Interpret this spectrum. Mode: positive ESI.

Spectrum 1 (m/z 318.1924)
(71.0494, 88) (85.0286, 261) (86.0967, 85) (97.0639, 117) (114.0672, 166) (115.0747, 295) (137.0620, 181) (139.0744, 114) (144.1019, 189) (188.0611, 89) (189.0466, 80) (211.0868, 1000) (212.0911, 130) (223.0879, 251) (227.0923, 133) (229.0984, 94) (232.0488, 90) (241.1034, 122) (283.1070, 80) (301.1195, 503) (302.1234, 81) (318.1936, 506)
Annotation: Tentative composition C15H28NO6+. The call may need more than this one scan. Much of the strong signal is not assigned to this ion. Observed at 0.8 min.

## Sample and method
Source: Homo sapiens
Mass spectrometer: impact
This injection: method: C18 RP-UHPLC, positive mode, Bruker Maxis Impact; clinical group: type 1 diabetes; material: Urine
Dataset: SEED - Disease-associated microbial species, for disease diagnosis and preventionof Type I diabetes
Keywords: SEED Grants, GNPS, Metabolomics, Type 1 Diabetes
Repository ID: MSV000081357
